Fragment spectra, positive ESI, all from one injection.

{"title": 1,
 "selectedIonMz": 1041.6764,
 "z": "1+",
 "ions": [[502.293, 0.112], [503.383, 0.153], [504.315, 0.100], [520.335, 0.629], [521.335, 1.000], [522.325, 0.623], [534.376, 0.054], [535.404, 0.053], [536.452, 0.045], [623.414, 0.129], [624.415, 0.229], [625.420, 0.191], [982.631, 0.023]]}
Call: Ion formula probably C52H101N2O14P2+. The selected precursor is its M+2 isotope peak. Eluted at 6.9 min.

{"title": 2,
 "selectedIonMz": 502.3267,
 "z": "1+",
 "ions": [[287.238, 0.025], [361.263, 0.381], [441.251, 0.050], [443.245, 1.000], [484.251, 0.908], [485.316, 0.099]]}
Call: Ion formula probably C26H49NO6P+. This scan alone may not settle the call. Eluted at 6.9 min.

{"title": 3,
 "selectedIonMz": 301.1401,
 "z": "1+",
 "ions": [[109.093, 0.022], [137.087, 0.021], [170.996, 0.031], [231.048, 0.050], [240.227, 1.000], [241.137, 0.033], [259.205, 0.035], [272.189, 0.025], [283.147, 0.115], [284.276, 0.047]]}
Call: Ion formula probably C16H22NaO4+. This scan alone may not settle the call. Much of the strong signal is not assigned to this ion. Eluted at 6.8 min.

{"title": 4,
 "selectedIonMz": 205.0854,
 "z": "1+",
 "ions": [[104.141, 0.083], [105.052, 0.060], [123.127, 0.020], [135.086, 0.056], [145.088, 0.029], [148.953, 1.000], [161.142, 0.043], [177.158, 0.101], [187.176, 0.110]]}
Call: The ion is C12H13O3+. This scan alone may not settle the call. Much of the strong signal is not assigned to this ion. Eluted at 7.3 min.

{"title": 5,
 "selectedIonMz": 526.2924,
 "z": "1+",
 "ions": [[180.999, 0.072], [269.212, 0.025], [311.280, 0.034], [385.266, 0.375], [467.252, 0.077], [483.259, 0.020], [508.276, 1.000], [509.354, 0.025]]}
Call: Ion formula probably C27H45NO7P+. This scan alone may not settle the call. Eluted at 6.7 min.

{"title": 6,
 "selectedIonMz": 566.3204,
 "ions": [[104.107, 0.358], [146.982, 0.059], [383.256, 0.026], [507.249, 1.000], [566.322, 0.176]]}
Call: Probably LPC 20:4, C28H50NO7P, as [M+Na]+. Estimated probability 0.89. Eluted at 6.6 min.
Annotated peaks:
  566.322 = precursor
  507.249 = C25H41NaO7P+ (loss of C3H9N)
  146.982 = C2H5NaO4P+
  104.107 = C5H14NO+

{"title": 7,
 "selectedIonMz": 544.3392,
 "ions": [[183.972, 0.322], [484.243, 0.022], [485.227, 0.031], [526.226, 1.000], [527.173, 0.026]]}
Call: The ion is C28H51NO7P+. This scan alone may not settle the call. Much of the strong signal is not assigned to this ion. Eluted at 7.1 min.

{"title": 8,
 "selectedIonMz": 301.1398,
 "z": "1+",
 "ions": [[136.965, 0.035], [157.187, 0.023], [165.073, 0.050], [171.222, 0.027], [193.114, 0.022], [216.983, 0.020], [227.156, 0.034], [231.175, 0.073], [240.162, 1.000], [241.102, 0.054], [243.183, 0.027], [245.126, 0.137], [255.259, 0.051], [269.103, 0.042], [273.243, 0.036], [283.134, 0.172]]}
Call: The ion is C16H22NaO4+. This ion alone may not settle the call. Much of the strong signal is not assigned to this ion. Eluted at 7.2 min.

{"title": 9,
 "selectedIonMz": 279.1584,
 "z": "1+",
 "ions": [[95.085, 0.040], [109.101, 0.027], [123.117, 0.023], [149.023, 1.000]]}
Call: [M+H]+ of C16H22O4; a weak lead is Dibutyl phthalate, CCCCOC(=O)c1ccccc1C(=O)OCCCC or something close to it. Likely class: Benzene and substituted derivatives. Estimated probability 0.52. Eluted at 7.2 min.
Possible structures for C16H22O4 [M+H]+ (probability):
  0.52 Dibutyl phthalate, CCCCOC(=O)c1ccccc1C(=O)OCCCC
  0.07 Diisobutyl phthalate, CC(C)COC(=O)c1ccccc1C(=O)OCC(C)C
  0.05 MEHP, CCCCC(CC)COC(=O)c1ccccc1C(=O)O
  0.36 none of these
Annotated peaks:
  149.023 = C8H5O3+
  95.085 = C7H11+

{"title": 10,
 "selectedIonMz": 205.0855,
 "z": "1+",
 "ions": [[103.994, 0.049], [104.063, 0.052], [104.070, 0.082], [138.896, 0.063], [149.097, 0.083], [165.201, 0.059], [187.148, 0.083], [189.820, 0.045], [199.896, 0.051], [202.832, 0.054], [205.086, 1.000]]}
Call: Ion formula probably C12H13O3+. Eluted at 6.8 min.

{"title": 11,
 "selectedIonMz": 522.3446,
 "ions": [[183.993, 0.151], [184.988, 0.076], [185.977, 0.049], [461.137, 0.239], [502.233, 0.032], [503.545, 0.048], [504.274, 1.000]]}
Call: Ion formula probably C26H51NO7P+. The selected precursor is its M+2 isotope peak. Eluted at 7.0 min.

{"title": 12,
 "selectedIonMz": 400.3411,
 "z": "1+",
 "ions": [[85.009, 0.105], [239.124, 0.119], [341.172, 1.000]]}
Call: The ion is C23H46NO4+. Much of the strong signal is not assigned to this ion. Eluted at 7.2 min.

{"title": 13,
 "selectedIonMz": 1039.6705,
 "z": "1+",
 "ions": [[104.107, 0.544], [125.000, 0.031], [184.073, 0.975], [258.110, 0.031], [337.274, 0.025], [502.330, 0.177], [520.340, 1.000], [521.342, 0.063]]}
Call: Ion formula probably C52H101N2O14P2+. Estimated probability 0.84. Eluted at 6.8 min.
Annotated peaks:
  184.073 = C5H15NO4P+
  104.107 = C5H14NO+

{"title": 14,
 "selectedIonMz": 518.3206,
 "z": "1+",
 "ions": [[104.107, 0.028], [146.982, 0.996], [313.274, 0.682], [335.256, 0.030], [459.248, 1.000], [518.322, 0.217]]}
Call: Tentatively the lipid LPC 16:0 (C24H50NO7P, [M+Na]+). Estimated probability 0.64. Eluted at 7.2 min.
Annotated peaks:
  518.322 = precursor
  459.248 = C21H41NaO7P+ (loss of C3H9N)
  313.274 = C19H37O3+
  146.982 = C2H5NaO4P+

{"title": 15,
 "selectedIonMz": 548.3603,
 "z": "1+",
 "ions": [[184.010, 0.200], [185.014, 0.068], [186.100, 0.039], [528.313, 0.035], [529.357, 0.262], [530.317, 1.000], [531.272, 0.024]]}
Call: Ion formula probably C28H53NO7P+. The selected precursor is its M+2 isotope peak. Eluted at 7.3 min.

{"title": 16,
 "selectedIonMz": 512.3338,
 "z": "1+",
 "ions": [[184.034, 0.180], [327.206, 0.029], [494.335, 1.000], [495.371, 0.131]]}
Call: The ion is C24H51NO8P+. This scan alone may not settle the call. Much of the strong signal is not assigned to this ion. Eluted at 6.7 min.

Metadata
Sample origin: Homo sapiens
Acquired on: LTQ Velos ETD
Material: blood plasma
Method: LC-MS/MS lipidomics positive mode
Clinical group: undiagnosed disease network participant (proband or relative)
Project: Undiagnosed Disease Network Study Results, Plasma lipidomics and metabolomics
